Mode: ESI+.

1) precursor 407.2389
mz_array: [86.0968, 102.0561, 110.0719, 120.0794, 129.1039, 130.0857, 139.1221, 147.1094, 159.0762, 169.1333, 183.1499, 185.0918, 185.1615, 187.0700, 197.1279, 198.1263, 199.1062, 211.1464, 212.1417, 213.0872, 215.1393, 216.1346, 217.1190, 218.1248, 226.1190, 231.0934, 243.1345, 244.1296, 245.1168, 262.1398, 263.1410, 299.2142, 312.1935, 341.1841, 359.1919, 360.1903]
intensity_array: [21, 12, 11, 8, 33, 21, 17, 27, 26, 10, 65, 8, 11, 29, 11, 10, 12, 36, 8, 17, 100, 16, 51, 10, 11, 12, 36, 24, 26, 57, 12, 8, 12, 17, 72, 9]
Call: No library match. Tentative formulas, best first: C18H35N2O8+ 0.11. Fragments with one fitting formula: 139.1221 C8H15N2+, 86.0968 C5H12N+. tR 3.3 min.

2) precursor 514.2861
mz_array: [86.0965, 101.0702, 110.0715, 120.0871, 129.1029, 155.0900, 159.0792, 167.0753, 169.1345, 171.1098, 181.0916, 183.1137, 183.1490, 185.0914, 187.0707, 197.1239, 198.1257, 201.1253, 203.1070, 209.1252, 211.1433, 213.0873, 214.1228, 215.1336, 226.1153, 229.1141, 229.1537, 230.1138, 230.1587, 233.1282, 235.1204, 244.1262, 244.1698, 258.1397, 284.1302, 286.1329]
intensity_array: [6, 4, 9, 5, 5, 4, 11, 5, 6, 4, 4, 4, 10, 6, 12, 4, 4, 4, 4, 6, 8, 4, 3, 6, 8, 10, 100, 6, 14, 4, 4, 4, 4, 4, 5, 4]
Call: Likely formula C23H39N5O8 ([M+H]+, ion C23H40N5O8+). This scan alone may not settle the call. (p = 0.90). tR 3.5 min.
Assigned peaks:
- 86.0965 C5H12N+
- 101.0702 C4H9N2O+
- 110.0715 C5H8N3+
- 129.1029 C6H13N2O+
- 159.0792 C11H11O+
- 183.1490 C10H19N2O+
- 185.0914 C8H13N2O3+
- 187.0707 C7H11N2O4+
- 197.1239 C5H17N4O4+
- 211.1433 C11H19N2O2+
- 229.1141 C5H17N4O6+
- 229.1537 C11H21N2O3+

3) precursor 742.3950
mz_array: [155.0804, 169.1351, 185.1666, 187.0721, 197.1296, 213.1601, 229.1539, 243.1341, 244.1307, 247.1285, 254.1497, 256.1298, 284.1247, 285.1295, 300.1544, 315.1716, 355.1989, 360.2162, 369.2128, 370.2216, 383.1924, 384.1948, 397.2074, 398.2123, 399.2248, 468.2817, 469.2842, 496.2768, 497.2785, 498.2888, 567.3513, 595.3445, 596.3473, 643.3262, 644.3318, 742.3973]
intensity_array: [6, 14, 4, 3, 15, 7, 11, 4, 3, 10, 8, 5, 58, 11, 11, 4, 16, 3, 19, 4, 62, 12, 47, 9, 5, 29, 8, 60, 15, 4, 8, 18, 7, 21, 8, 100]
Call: [M+H]+ of C33H55N7O12; a weak lead is CCC(C)C(NC(=O)C(CCC(=O)O)NC(=O)CNC(=O)C1CCCN1C(=O)C(N)C(C)C)C(=O)NC(C(=O)NC(CCC(=O)O)C(=O)O)C(C)C or something close to it. (p = 0.62). tR 3.3 min.
Ranked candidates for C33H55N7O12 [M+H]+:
- CCC(C)C(NC(=O)C(CCC(=O)O)NC(=O)CNC(=O)C1CCCN1C(=O)C(N)C(C)C)C(=O)NC(C(=O)NC(CCC(=O)O)C(=O)O)C(C)C, p=0.62
- CC(C)CC(NC(=O)C(CCC(=O)O)NC(=O)CNC(=O)C1CCCN1C(=O)C(N)C(C)C)C(=O)NC(C(=O)NC(CCC(=O)O)C(=O)O)C(C)C (in silico), p=0.03
- none of these, p=0.35
Assigned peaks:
- 155.0804 C7H11N2O2+
- 187.0721 C8H7N6+
- 213.1601 C11H21N2O2+
- 229.1539 C11H21N2O3+
- 254.1497 C12H20N3O3+
- 315.1716 C23H23O+
- 643.3262 C28H47N6O11+ loss of C5H9NO
- 742.3973 C33H56N7O12+ precursor

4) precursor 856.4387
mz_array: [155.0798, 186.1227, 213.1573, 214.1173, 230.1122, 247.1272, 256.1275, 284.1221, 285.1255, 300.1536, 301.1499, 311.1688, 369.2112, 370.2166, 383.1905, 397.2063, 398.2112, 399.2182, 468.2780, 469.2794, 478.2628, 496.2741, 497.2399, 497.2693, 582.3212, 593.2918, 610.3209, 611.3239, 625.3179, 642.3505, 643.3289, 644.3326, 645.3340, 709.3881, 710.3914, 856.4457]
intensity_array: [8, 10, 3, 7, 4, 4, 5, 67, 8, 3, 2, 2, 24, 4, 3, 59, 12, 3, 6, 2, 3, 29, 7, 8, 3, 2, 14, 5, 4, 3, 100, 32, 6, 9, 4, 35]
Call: Likely formula C37H61N9O14 ([M+H]+, ion C37H62N9O14+). (p = 0.85). tR 3.5 min.
Ranked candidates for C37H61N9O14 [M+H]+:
- CCC(C)C(NC(=O)C(CCC(=O)O)NC(=O)CNC(=O)C1CCCN1C(=O)C(NC(=O)C(N)CC(N)=O)C(C)C)C(=O)NC(C(=O)NC(CCC(=O)O)C(=O)O)C(C)C (in silico), p=0.07
- CC(C)CC(NC(=O)C(CCC(=O)O)NC(=O)CNC(=O)C1CCCN1C(=O)C(NC(=O)C(N)CC(N)=O)C(C)C)C(=O)NC(C(=O)NC(CCC(=O)O)C(=O)O)C(C)C (in silico), p=0.04
- none of these, p=0.89
Assigned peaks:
- 155.0798 C7H11N2O2+
- 186.1227 C8H16N3O2+
- 214.1173 C9H16N3O3+
- 856.4457 C37H62N9O14+ precursor

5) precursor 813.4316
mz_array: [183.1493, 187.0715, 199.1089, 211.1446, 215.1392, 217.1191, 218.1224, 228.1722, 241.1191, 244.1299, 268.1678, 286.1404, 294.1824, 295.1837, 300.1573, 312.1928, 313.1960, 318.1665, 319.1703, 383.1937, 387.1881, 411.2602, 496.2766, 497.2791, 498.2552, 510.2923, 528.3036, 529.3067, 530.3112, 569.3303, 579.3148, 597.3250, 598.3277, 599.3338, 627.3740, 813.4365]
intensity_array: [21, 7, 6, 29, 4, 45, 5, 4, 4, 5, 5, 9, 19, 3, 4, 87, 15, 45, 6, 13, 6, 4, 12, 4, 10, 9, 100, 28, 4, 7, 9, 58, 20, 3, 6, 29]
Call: Likely formula C36H60N8O13 ([M+H]+, ion C36H61N8O13+). (p = 0.81). tR 3.4 min.
Assigned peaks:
- 183.1493 C10H19N2O+
- 211.1446 C11H19N2O2+
- 268.1678 C18H22NO+
- 813.4365 C36H61N8O13+ precursor

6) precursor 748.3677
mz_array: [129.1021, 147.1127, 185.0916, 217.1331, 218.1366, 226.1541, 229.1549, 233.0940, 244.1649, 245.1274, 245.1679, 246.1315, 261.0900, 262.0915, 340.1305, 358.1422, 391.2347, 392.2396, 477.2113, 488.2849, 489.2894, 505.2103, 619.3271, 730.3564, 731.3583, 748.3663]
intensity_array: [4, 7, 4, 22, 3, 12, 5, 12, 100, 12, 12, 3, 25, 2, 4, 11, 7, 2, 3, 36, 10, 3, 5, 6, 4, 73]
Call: [M+H]+ of C35H53N7O9S; probably CSCCC(NC(=O)C(N)CCC(=O)O)C(=O)N1CCCC1C(=O)NC(Cc1ccccc1)C(=O)N1CCCC1C(=O)NC(CCCCN)C(=O)O or a near isomer. (p = 0.76). tR 3.4 min.
Ranked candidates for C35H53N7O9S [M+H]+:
- CSCCC(NC(=O)C(N)CCC(=O)O)C(=O)N1CCCC1C(=O)NC(Cc1ccccc1)C(=O)N1CCCC1C(=O)NC(CCCCN)C(=O)O, p=0.76
- none of these, p=0.24
Assigned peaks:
- 147.1127 C6H15N2O2+
- 217.1331 C13H17N2O+
- 226.1541 C11H20N3O2+
- 229.1549 C11H21N2O3+
- 244.1649 C11H22N3O3+
- 245.1274 C14H17N2O2+
- 730.3564 C35H52N7O8S+ loss of H2O
- 748.3663 C35H54N7O9S+ precursor

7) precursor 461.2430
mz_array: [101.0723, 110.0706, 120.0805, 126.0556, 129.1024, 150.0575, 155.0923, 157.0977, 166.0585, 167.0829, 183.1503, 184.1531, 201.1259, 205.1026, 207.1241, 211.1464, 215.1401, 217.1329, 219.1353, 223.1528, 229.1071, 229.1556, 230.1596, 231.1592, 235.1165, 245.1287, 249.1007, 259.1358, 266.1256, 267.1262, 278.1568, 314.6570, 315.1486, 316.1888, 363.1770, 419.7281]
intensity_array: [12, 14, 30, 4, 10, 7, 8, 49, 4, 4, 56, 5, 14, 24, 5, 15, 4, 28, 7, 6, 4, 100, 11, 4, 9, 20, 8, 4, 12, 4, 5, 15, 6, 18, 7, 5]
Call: Likely formula C20H36N4O6S ([M+H]+, ion C20H37N4O6S+). This scan alone may not settle the call. (p = 0.92). tR 3.4 min.
Ranked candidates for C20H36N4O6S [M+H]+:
- CCC(C)C(NC(=O)C1CCCN1C(=O)C(CCSC)NC(=O)C(N)C(C)O)C(=O)O (in silico), p=0.11
- CSCCC(NC(=O)C(N)C(C)O)C(=O)N1CCCC1C(=O)NC(CC(C)C)C(=O)O (in silico), p=0.05
- none of these, p=0.84
Assigned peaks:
- 110.0706 C5H8N3+
- 120.0805 C8H10N+
- 126.0556 C6H8NO2+
- 129.1024 C6H13N2O+
- 150.0575 C5H12NO2S+
- 155.0923 C6H11N4O+
- 157.0977 C7H13N2O2+
- 167.0829 C5H15N2O2S+
- 201.1259 C14H17O+
- 205.1026 C13H17S+
- 207.1241 C10H15N4O+
- 211.1464 C16H19+
- 217.1329 C13H17N2O+
- 316.1888 C19H26NO3+

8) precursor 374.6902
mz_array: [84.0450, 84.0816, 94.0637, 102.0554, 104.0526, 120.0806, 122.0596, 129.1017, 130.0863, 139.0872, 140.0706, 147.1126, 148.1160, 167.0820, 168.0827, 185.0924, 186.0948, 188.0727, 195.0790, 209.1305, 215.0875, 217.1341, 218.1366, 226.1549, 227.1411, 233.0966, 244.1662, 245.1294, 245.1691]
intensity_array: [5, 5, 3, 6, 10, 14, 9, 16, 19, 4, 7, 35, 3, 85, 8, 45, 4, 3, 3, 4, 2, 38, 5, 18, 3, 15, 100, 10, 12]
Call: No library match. No formula scored well. Fragments with one fitting formula: 120.0806 C8H10N+, 102.0554 C4H8NO2+, 84.0450 C4H6NO+. tR 3.4 min.

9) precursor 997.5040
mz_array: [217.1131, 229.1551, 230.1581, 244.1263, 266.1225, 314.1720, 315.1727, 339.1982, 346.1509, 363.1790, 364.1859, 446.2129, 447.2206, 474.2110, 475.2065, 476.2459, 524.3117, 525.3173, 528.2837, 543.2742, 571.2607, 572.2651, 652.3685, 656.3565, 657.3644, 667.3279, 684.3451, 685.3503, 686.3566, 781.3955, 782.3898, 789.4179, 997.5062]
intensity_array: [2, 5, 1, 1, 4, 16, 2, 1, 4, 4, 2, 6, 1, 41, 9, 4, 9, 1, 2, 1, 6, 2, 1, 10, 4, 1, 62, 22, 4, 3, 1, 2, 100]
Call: Likely formula C46H68N12O13 ([M+H]+, ion C46H69N12O13+). (p = 0.72). tR 3.3 min.
Ranked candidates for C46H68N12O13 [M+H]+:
- CC(C)CC(NC(=O)C1CCCN1C(=O)C(CCC(N)=O)NC(=O)C(Cc1cnc[nH]1)NC(=O)C1CCCN1C(=O)C1CCC(=O)N1)C(=O)N1CCCC1C(=O)N1CCCC1C(=O)NC(C(=O)O)C(C)O (in silico), p=0.08
- CCC(C)C(NC(=O)C1CCCN1C(=O)C(CCC(N)=O)NC(=O)C(Cc1cnc[nH]1)NC(=O)C1CCCN1C(=O)C1CCC(=O)N1)C(=O)N1CCCC1C(=O)N1CCCC1C(=O)NC(C(=O)O)C(C)O (in silico), p=0.03
- none of these, p=0.89
Assigned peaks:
- 229.1551 C11H21N2O3+
- 997.5062 C46H69N12O13+ precursor

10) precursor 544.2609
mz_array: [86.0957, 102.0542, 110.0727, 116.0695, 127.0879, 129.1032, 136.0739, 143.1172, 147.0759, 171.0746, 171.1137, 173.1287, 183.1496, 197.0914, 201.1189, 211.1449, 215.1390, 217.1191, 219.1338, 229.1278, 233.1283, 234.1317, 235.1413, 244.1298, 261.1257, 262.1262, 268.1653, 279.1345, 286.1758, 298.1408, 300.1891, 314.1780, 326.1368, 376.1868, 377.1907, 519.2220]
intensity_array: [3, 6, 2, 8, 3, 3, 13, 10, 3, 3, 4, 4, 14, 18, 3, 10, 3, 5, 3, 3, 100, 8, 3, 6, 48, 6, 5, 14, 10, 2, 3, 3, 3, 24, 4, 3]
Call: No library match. No formula scored well. Fragments with one fitting formula: 116.0695 C5H10NO2+, 102.0542 C4H8NO2+. tR 3.3 min.

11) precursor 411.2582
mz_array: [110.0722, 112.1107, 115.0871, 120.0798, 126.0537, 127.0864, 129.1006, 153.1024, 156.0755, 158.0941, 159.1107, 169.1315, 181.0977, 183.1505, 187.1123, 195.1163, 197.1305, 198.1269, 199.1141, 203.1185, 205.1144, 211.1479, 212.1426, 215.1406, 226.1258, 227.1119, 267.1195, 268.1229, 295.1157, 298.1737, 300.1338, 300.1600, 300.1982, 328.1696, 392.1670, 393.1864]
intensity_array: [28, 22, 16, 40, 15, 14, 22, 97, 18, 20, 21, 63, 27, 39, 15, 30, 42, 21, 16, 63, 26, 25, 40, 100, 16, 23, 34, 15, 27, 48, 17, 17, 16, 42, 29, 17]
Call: Best ion formula, uncertain: C20H35N4O5+. (p = 0.51). tR 3.3 min.
Assigned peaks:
- 112.1107 C7H14N+
- 115.0871 C5H11N2O+
- 120.0798 C8H10N+
- 126.0537 C6H8NO2+
- 127.0864 C6H11N2O+
- 129.1006 C6H13N2O+
- 153.1024 C8H13N2O+
- 156.0755 C6H10N3O2+
- 159.1107 C7H15N2O2+
- 169.1315 C9H17N2O+
- 181.0977 C9H13N2O2+
- 187.1123 C13H15O+
- 195.1163 C15H15+
- 197.1305 C15H17+
- 198.1269 C14H16N+
- 203.1185 C12H15N2O+
- 211.1479 C16H19+
- 212.1426 C15H18N+
- 227.1119 C9H15N4O3+
- 298.1737 C14H24N3O4+
- 300.1600 C18H22NO3+

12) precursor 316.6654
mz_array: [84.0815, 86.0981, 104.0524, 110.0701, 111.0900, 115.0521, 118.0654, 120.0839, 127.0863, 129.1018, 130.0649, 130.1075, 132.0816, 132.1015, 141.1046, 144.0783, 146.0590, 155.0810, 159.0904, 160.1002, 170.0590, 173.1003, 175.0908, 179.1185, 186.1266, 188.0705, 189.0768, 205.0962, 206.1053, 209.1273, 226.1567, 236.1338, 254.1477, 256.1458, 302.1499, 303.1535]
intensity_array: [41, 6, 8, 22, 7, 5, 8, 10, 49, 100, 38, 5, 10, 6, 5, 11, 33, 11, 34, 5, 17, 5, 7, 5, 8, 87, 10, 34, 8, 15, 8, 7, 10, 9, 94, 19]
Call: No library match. No formula scored well. Fragments with one fitting formula: 84.0815 C5H10N+. tR 3.2 min.

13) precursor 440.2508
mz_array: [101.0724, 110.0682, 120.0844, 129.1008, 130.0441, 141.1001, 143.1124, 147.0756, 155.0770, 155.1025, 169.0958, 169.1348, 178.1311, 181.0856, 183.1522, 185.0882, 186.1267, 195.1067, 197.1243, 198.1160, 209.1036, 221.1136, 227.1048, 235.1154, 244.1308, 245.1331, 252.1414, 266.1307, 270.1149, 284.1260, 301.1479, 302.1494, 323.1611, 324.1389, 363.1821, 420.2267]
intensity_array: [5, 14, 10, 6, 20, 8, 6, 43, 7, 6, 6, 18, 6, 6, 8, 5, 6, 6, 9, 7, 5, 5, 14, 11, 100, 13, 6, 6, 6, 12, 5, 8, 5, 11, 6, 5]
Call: Likely formula C20H33N5O6 ([M+H]+, ion C20H34N5O6+). This scan alone may not settle the call. (p = 0.90). tR 3.4 min.
Ranked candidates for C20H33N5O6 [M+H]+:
- CC(C)C(NC(=O)C1CCCN1)C(=O)N1CCCC1C(=O)NC(CCC(N)=O)C(=O)O (in silico), p=0.13
- none of these, p=0.87
Assigned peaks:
- 129.1008 C6H13N2O+
- 147.0756 C5H11N2O3+
- 169.0958 C8H13N2O2+
- 181.0856 C10H13O3+
- 186.1267 C13H16N+
- 195.1067 C5H15N4O4+
- 197.1243 C5H17N4O4+
- 221.1136 C8H17N2O5+
- 227.1048 C15H15O2+
- 235.1154 C10H19O6+
- 244.1308 C15H18NO2+
- 284.1260 C17H18NO3+
- 301.1479 C12H21N4O5+

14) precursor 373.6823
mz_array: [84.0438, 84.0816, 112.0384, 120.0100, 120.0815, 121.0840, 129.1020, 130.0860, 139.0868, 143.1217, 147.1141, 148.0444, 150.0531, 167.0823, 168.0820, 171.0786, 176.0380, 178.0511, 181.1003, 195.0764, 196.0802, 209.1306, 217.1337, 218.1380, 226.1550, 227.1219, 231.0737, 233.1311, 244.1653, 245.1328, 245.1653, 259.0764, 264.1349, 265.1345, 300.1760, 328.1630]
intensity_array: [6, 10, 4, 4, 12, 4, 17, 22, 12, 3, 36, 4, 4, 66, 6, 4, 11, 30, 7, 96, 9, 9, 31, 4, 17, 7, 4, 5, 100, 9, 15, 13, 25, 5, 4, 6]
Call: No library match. No formula scored well. Fragments with one fitting formula: 139.0868 C7H11N2O+, 84.0816 C5H10N+, 84.0438 C4H6NO+. tR 3.2 min.

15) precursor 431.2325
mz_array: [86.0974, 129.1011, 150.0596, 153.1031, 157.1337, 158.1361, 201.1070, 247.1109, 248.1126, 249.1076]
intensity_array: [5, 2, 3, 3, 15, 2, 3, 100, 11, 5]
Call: [M+H]+ of C19H34N4O5S; a weak lead is CCC(C)C(NC(=O)C(C)N)C(=O)N1CCCC1C(=O)NC(CCSC)C(=O)O or something close to it. Class: Polypeptides. (p = 0.51). tR 3.2 min.
Ranked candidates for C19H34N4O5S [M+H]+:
- CCC(C)C(NC(=O)C(C)N)C(=O)N1CCCC1C(=O)NC(CCSC)C(=O)O, p=0.35
- CSCCC(NC(=O)C1CCCN1C(=O)C(CC(C)C)NC(=O)C(C)N)C(=O)O, p=0.18
- none of these, p=0.47
Assigned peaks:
- 86.0974 C5H12N+
- 157.1337 C8H17N2O+
- 247.1109 C10H19N2O3S+

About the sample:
Organism: Staphylococcus aureus
Mass spectrometer: impact
Strain: TCH1516
Method: positive polarity, MS2
Medium: CA-MHB
Time: 3.0 h
Data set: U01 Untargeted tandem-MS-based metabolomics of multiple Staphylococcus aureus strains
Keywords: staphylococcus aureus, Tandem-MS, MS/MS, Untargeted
